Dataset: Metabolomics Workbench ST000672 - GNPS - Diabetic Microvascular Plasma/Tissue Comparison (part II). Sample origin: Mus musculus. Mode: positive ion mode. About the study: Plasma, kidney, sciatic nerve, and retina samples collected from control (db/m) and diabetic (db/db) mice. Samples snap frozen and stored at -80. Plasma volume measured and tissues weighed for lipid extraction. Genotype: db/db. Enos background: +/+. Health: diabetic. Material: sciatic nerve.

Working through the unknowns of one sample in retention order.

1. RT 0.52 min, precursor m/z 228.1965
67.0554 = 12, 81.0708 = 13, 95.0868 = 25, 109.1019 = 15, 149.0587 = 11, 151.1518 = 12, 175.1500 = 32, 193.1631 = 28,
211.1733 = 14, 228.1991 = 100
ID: Small ions: 109.1019 C8H13+, 81.0708 C6H9+. No formula scored well. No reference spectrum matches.

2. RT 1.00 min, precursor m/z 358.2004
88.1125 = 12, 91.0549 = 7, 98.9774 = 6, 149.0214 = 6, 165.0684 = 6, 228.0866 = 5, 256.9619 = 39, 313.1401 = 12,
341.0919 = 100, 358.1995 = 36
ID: Small ions: 91.0549 C7H7+, 88.1125 C5H14N+. No formula scored well. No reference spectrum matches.

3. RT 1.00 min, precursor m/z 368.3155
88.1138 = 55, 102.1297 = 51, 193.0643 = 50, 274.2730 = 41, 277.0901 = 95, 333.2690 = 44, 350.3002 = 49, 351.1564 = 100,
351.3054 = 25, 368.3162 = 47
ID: Tentative composition C22H42NO3+.

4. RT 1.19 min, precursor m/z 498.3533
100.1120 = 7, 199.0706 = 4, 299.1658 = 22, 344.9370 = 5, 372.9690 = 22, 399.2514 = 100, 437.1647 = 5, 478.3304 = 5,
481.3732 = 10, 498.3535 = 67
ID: Small ions: 100.1120 C6H14N+. Candidate ion formulas, none certain: C31H48NO4+ (46% of fragment height). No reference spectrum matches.

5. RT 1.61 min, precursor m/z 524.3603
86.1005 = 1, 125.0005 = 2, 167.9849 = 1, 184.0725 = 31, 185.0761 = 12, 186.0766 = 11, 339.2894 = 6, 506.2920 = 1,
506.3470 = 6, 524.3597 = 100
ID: The ion is C26H53NO7P+. Class: Glycerophospholipids. What was isolated is the M+2 isotope of that ion.

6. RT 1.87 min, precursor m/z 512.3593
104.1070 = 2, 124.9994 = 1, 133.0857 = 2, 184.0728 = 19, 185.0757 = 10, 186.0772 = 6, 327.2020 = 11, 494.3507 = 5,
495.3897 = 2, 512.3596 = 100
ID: Losses from the precursor: H2O to 494.3507. Small ions: 104.1070 C5H14NO+. No formula scored well. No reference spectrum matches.

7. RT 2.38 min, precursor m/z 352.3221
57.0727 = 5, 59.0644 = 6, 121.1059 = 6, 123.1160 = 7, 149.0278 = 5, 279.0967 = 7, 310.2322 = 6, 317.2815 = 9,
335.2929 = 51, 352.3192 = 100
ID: Tentative composition C22H42NO2+. This scan alone may not settle the call.
Fragment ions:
  352.3192 precursor
  335.2929 C22H39O2+
  123.1160 C9H15+

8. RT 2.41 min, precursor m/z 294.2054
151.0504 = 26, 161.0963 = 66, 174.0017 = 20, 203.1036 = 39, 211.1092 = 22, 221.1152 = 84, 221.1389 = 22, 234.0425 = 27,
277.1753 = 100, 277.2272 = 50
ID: The ion is C17H28NO3+.

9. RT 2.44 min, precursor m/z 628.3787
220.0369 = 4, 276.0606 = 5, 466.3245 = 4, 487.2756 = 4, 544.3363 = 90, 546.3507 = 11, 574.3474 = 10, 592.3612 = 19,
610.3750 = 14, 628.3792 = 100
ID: Losses from the precursor: 2 H2O to 592.3612, 3 H2O to 574.3474. No formula scored well. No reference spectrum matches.

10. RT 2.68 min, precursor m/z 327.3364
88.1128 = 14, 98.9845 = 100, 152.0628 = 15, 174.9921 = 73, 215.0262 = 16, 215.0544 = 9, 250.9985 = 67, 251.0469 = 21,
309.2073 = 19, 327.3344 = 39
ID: Tentative composition C20H43N2O+. This spectrum alone may not be enough to confirm it.

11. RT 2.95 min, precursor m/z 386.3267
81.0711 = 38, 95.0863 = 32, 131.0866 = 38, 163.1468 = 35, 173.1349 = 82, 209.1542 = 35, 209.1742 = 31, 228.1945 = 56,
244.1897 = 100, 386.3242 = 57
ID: Tentative composition C22H44NO4+. This scan alone may not settle the call.

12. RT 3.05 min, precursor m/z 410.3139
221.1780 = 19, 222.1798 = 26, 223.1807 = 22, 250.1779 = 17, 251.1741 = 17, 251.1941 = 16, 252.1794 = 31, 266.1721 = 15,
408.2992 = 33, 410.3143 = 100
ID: No formula scored well. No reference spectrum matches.

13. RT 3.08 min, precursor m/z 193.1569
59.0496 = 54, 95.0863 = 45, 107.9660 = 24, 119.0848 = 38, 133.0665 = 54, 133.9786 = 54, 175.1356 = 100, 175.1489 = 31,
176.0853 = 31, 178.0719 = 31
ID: The ion is C13H21O+. May be an in-source fragment.

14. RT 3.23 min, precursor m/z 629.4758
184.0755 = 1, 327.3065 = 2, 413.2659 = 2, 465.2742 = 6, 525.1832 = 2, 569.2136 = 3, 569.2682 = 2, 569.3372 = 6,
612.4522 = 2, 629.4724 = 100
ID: Losses from the precursor: NH3 to 612.4522. No formula scored well. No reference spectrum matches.

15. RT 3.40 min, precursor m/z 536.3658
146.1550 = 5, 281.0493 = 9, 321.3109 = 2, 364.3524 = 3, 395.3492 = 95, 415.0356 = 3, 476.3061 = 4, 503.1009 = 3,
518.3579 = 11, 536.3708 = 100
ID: Losses from the precursor: H2O to 518.3579, C2H8NO4P to 395.3492. Small ions: 146.1550 C8H20NO+. No formula scored well. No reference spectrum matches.

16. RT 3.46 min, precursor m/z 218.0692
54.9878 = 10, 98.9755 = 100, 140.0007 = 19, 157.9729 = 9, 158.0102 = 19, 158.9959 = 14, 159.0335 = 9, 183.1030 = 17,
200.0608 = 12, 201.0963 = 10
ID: Likely calcium adduct ion: CaC7H16NO4+.

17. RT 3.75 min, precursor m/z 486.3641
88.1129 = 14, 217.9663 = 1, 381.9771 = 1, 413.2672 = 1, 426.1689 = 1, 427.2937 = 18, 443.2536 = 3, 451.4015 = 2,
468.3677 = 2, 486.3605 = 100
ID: Losses from the precursor: C3H9N to 427.2937. Small ions: 88.1129 C5H14N+. Candidate ion formulas, none certain: C29H48N3O3+ (40% of fragment height). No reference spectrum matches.

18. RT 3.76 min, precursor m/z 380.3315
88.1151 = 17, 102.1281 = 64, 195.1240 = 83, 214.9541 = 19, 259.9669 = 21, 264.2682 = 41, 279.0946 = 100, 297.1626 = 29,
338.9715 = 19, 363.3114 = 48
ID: Small ions: 102.1281 C6H16N+. No formula scored well. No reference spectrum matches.

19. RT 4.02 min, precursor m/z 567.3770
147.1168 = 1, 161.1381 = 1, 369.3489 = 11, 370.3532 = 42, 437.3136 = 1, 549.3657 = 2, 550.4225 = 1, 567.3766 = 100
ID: Ion C29H56N2NaO5S+, likely [M+Na]+ of C29H56N2O5S; structure open. Class: Fatty Acyls. Another ion of the same compound would help confirm this.

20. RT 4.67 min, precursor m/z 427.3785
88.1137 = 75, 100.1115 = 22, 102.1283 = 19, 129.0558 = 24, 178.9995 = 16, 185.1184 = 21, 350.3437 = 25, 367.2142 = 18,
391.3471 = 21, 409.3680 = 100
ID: Tentative composition C26H51O4+. This scan alone may not settle the call.

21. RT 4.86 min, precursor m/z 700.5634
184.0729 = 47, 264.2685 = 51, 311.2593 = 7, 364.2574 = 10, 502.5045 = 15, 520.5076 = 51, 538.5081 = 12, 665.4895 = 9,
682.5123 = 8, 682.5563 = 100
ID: Losses from the precursor: H2O to 682.5563. No formula scored well. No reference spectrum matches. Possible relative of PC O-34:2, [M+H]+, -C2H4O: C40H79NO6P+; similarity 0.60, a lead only.

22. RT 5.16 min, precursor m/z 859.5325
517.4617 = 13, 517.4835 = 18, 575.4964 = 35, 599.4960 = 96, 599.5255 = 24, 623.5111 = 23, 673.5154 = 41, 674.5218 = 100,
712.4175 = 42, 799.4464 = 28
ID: Tentative composition C45H80O13P+. This scan alone may not settle the call.
Fragment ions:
  673.5154 C38H74O7P+
  623.5111 C34H71O9+
  599.5255 C36H71O6+
  517.4835 C31H65O5+
  517.4617 C34H61O3+

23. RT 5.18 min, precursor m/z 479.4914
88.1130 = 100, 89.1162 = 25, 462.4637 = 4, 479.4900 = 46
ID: Ion C31H63N2O+, likely [M+H]+ of C31H62N2O; structure open. This scan alone may not settle the call.
Fragment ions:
  479.4900 precursor
  88.1130 C5H14N+
Ranked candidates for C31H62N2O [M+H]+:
  CCCCCCCCCCCCCCCCCCCCCC(=O)NC1CC(C)(C)NC(C)(C)C1 (in silico), p=17%
  something else, p=83%

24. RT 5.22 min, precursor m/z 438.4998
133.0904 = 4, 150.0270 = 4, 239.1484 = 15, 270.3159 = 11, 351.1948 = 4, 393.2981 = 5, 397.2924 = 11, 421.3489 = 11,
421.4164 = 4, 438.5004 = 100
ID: No formula scored well. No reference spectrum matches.

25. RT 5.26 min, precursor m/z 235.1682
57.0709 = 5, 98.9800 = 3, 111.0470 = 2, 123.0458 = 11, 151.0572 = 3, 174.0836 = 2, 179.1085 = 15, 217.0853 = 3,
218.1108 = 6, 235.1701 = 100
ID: Tentative composition C15H23O2+. This spectrum alone may not be enough to confirm it.

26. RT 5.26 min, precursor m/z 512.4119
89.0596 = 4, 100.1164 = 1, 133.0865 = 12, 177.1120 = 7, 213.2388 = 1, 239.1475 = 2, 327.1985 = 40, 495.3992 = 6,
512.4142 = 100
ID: Tentative composition C26H58NO8+. This scan alone may not settle the call.

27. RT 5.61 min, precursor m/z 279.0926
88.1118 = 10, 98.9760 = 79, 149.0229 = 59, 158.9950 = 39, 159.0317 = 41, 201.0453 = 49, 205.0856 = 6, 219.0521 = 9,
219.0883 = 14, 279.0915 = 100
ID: The ion is C18H16OP+. Much of the strong signal is not assigned to this ion.

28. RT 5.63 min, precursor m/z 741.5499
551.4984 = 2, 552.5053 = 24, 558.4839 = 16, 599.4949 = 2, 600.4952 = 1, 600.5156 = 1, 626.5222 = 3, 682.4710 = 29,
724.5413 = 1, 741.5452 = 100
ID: Candidate ion formulas, none certain: C41H78N2O7P+ (86% of fragment height). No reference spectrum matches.

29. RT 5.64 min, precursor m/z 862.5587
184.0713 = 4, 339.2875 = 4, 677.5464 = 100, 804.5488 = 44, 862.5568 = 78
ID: The ion is C48H81NO10P+.

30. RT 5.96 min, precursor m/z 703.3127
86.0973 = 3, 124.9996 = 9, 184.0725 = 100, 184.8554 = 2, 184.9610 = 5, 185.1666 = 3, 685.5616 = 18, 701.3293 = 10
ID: Candidate ion formulas, none certain: C38H44FN4O8+ (59% of fragment height). The first would be C38H43FN4O8 as [M+H]+. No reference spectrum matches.
